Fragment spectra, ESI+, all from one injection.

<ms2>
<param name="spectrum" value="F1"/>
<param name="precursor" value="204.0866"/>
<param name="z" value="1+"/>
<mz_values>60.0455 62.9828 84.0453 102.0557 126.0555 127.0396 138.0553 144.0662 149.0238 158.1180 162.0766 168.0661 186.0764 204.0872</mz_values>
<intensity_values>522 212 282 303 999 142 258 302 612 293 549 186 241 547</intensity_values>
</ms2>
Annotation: By mass alone: 144.0662 C6H10NO3+, 138.0553 C7H8NO2+, 127.0396 C6H7O3+, 126.0555 C6H8NO2+, 102.0557 C4H8NO2+, 84.0453 C4H6NO+. Commonly read as 84.0453 (glutamate or glutamine fragment), though other structures fit. It comes off at 2.5 min.

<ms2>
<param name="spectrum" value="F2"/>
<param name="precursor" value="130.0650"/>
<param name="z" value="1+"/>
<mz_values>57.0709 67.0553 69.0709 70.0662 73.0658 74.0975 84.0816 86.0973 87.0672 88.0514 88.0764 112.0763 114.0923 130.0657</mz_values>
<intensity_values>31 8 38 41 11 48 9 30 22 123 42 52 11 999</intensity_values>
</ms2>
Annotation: Unknown. It comes off at 2.3 min.

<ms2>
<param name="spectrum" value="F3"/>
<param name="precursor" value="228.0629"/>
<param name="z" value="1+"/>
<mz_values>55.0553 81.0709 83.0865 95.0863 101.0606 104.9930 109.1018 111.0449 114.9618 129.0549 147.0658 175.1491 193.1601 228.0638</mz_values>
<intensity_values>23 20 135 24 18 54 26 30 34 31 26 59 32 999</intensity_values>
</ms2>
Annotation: By mass alone: 147.0658 C6H11O4+, 129.0549 C6H9O3+, 111.0449 C6H7O2+, 101.0606 C5H9O2+. It comes off at 1.6 min.

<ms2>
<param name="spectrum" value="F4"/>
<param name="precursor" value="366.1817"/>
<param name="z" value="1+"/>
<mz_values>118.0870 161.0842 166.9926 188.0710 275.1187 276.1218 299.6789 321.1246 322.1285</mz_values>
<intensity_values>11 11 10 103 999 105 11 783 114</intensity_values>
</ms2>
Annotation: Unassigned. It comes off at 2.5 min.

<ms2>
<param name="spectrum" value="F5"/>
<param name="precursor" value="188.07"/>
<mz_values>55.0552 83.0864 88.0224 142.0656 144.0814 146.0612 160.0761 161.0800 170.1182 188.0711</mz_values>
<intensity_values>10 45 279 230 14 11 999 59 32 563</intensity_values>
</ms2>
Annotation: By mass alone: 142.0656 C10H8N+. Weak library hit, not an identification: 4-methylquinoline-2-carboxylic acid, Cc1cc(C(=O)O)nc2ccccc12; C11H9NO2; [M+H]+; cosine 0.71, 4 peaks. It comes off at 2.2 min.

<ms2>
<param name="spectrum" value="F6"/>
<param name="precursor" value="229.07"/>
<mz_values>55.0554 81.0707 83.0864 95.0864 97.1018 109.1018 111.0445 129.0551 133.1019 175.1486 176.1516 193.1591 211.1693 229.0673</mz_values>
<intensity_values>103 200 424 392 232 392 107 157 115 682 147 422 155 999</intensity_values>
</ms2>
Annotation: By mass alone: 129.0551 C6H9O3+, 111.0445 C6H7O2+, 95.0864 C7H11+, 83.0864 C6H11+, 81.0707 C6H9+. It comes off at 1.4 min.

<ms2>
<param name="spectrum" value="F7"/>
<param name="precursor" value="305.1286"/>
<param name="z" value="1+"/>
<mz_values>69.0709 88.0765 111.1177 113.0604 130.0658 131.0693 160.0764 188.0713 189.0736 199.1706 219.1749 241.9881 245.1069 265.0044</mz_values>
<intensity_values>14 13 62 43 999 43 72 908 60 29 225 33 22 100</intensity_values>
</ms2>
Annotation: By mass alone: 130.0658 C9H8N+, 111.1177 C8H15+. Commonly read as 130.0658 (indole methylene), though other structures fit. It comes off at 2.4 min.

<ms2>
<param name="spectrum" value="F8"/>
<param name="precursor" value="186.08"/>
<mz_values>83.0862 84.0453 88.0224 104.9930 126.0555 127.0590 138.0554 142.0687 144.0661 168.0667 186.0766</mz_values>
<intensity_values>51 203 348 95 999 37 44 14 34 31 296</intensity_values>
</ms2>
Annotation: By mass alone: 83.0862 C6H11+. It comes off at 2.6 min.

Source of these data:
Acquired on: Q Exactive
Study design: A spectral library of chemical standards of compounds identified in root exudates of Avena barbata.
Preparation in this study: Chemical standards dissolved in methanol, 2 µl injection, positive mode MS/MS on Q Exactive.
This injection: extract: methanol; method: positive mode MS/MS, Q Exactive, 2 µl injection; run type: standard; material: chemical standards of root exudate compounds
Data set: Library of exudate compounds
